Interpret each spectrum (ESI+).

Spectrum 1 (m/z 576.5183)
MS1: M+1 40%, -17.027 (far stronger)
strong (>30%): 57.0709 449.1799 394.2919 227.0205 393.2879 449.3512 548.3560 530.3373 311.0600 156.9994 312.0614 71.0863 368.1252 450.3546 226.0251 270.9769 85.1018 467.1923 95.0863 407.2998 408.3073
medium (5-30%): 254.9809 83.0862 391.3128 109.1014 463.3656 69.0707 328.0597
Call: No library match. No formula scored well. Fragments with one fitting formula: 109.1014 C8H13+, 95.0863 C7H11+, 85.1018 C6H13+, 83.0862 C6H11+, 71.0863 C5H11+, 69.0707 C5H9+. tR 1027 s. Collision energy 30.

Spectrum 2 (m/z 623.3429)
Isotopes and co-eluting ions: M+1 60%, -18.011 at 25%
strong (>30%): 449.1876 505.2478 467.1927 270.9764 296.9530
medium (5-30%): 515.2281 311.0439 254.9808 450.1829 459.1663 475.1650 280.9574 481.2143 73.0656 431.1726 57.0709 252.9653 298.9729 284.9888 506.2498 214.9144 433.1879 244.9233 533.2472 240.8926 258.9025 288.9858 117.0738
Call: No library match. No formula scored well. Fragments with one fitting formula: 73.0656 C4H9O+. tR 1027 s. Collision energy 30.

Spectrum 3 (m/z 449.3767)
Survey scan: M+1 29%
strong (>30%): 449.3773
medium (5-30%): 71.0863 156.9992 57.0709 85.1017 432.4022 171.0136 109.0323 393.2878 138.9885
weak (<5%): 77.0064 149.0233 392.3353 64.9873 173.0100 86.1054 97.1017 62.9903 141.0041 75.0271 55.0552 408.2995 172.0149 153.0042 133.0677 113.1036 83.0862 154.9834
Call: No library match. No formula scored well. Fragments with one fitting formula: 97.1017 C7H13+, 85.1017 C6H13+, 83.0862 C6H11+, 71.0863 C5H11+. tR 1027 s. Collision energy 30.

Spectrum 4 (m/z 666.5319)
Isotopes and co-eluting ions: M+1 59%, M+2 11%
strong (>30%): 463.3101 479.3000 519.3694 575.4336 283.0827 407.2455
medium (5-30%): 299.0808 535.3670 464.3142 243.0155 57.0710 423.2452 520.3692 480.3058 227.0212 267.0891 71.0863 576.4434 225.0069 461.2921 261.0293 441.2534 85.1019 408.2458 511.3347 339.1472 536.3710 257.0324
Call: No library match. No formula scored well. Fragments with one fitting formula: 85.1019 C6H13+, 71.0863 C5H11+. tR 1027 s. Collision energy 30.

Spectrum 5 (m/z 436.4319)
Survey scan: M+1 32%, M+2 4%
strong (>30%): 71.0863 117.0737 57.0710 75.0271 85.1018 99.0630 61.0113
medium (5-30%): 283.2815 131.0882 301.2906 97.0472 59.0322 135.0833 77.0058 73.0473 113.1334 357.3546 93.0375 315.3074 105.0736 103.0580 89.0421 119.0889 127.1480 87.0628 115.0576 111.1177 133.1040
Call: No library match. No formula scored well. Fragments with one fitting formula: 127.1480 C9H19+, 113.1334 C8H17+, 111.1177 C8H15+, 85.1018 C6H13+, 71.0863 C5H11+. tR 1028 s. Collision energy 30.

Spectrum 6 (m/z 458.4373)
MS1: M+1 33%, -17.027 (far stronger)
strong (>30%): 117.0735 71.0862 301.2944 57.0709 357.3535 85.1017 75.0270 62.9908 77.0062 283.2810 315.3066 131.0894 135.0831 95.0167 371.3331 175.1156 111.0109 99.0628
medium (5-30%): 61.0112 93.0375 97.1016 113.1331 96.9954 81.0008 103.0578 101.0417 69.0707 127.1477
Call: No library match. No formula scored well. Fragments with one fitting formula: 113.1331 C8H17+, 97.1016 C7H13+, 85.1017 C6H13+, 71.0862 C5H11+, 69.0707 C5H9+. tR 1029 s. Collision energy 30.

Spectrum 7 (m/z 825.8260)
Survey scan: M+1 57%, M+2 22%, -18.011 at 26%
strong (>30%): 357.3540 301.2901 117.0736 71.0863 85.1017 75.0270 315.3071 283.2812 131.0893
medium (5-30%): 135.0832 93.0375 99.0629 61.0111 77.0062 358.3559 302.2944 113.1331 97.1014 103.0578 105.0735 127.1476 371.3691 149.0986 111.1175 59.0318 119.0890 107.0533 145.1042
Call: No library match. No formula scored well. Fragments with one fitting formula: 113.1331 C8H17+, 111.1175 C8H15+, 97.1014 C7H13+, 85.1017 C6H13+, 71.0863 C5H11+. tR 1029 s. Collision energy 30.

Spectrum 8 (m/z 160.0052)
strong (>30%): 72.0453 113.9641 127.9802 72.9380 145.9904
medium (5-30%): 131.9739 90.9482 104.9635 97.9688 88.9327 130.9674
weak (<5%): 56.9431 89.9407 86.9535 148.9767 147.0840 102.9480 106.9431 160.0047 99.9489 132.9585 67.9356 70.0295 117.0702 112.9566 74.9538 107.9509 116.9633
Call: Reads as inorganic or metal-containing ion. tR 1029 s. Collision energy 30.

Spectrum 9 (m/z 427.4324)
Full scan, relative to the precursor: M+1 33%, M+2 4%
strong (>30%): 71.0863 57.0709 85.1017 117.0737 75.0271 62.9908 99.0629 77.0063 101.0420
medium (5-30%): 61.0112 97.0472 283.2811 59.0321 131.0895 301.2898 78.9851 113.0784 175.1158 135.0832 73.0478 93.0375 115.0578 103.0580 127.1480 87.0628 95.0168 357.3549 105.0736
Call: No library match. No formula scored well. Fragments with one fitting formula: 127.1480 C9H19+, 85.1017 C6H13+, 71.0863 C5H11+. tR 1029 s. Collision energy 30.

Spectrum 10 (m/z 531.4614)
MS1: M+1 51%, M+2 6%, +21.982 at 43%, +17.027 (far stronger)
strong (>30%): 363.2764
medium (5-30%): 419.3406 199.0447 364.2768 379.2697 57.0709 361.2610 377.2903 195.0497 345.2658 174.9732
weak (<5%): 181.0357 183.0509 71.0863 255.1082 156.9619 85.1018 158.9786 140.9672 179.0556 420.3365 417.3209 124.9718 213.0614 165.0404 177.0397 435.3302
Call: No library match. Tentative formulas, best first: C31H63O6+ (score 0.54, explains 40%). If right, neutral C31H62O6, [M+H]+. If C31H63O6+: peaks explained: 377.2903 C20H41O6+, 363.2764 C19H39O6+, 361.2610 C19H37O6+, 345.2658 C19H37O5+, 71.0863 C5H11+, 57.0709 C4H9+. tR 1029 s. Collision energy 30.

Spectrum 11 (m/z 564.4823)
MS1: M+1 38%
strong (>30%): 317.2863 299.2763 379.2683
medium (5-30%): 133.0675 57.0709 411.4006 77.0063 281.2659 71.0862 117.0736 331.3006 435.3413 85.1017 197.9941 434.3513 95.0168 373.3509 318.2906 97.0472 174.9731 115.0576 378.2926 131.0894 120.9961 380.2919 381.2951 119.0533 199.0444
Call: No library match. No formula scored well. Fragments with one fitting formula: 85.1017 C6H13+, 71.0862 C5H11+. tR 1029 s. Collision energy 30.

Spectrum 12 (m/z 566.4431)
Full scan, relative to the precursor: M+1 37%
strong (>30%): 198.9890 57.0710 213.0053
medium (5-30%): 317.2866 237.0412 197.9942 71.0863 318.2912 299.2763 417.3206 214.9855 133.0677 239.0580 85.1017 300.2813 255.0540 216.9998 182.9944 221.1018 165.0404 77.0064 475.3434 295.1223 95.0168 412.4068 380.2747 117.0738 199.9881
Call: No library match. No formula scored well. Fragments with one fitting formula: 85.1017 C6H13+, 71.0863 C5H11+. tR 1029 s. Collision energy 30.

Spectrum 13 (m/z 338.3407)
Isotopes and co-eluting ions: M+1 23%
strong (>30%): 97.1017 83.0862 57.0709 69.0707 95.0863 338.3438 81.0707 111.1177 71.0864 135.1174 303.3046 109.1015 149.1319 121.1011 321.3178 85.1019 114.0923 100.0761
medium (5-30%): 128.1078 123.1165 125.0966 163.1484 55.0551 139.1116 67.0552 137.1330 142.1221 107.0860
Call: Ion C22H44NO+, likely [M+H]+ of C22H43NO; structure open. Likely class: Fatty Acyls. tR 1030 s. Collision energy 30.
Peak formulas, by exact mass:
338.3438 precursor
303.3046 C22H39+ loss of H2O + NH3
163.1484 C12H19+
139.1116 C9H15O+
137.1330 C10H17+
135.1174 C10H15+
128.1078 C7H14NO+
125.0966 C8H13O+
123.1165 C9H15+
121.1011 C9H13+
114.0923 C6H12NO+
111.1177 C8H15+
109.1015 C8H13+
107.0860 C8H11+
100.0761 C5H10NO+
97.1017 C7H13+
95.0863 C7H11+
85.1019 C6H13+
83.0862 C6H11+
81.0707 C6H9+
71.0864 C5H11+
69.0707 C5H9+
67.0552 C5H7+
57.0709 C4H9+
55.0551 C4H7+

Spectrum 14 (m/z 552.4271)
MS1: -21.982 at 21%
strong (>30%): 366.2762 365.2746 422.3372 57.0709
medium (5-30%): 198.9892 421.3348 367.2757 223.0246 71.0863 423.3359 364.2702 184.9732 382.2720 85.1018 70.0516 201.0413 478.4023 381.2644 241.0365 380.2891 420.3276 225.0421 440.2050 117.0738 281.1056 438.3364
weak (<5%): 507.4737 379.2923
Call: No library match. No formula scored well. Fragments with one fitting formula: 85.1018 C6H13+, 71.0863 C5H11+. tR 1030 s. Collision energy 30.

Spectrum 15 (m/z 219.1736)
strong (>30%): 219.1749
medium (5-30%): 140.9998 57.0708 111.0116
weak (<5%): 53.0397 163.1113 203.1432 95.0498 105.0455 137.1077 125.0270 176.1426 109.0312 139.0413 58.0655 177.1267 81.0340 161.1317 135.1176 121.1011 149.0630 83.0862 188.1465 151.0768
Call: Best ion formula, uncertain: C15H23O+. The call may need more than this one scan. tR 1031 s. Collision energy 30.

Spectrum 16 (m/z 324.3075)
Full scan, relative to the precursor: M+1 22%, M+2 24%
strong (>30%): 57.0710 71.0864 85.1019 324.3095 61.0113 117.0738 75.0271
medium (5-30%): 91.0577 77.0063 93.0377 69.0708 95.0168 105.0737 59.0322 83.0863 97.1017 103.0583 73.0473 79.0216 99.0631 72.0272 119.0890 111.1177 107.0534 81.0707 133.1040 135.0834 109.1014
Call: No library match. No formula scored well. Fragments with one fitting formula: 111.1177 C8H15+, 109.1014 C8H13+, 97.1017 C7H13+, 85.1019 C6H13+, 83.0863 C6H11+, 81.0707 C6H9+, 71.0864 C5H11+, 69.0708 C5H9+. tR 1031 s. Collision energy 30.

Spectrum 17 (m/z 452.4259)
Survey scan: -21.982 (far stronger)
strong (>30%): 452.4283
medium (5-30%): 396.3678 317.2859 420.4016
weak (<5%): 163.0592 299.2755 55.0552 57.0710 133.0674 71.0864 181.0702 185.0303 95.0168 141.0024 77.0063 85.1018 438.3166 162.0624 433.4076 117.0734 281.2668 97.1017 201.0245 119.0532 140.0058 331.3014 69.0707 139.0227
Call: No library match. No formula scored well. Neutral losses: CH4O to 420.4016. Fragments with one fitting formula: 97.1017 C7H13+, 85.1018 C6H13+, 71.0864 C5H11+, 69.0707 C5H9+. tR 1031 s. Collision energy 30.

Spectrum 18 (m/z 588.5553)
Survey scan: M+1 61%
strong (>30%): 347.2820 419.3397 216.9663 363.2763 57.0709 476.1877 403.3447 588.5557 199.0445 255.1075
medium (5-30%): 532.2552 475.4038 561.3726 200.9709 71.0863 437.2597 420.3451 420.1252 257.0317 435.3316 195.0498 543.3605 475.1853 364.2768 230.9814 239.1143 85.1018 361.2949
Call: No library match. No formula scored well. Fragments with one fitting formula: 85.1018 C6H13+, 71.0863 C5H11+. tR 1031 s. Collision energy 30.

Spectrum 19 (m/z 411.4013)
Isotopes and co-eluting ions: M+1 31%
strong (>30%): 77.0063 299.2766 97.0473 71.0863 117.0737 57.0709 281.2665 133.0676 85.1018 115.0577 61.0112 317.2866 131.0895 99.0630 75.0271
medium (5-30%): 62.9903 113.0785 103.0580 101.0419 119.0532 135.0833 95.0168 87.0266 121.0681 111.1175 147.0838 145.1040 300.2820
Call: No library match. No formula scored well. Fragments with one fitting formula: 111.1175 C8H15+, 85.1018 C6H13+, 71.0863 C5H11+. tR 1031 s. Collision energy 30.

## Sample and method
Organism: Homo sapiens
MS platform: Agilent 6545 QTOF
This injection: genotype: KDM2B knockdown (shKDM2B); strain: MDA-MB-231; extract: 80% methanol; material: breast cancer cells; chromatography: Reversed phase; Agilent InfityLab Poroshell 120 SB-C18 (100 x 2.1mm, 2.7um)
Data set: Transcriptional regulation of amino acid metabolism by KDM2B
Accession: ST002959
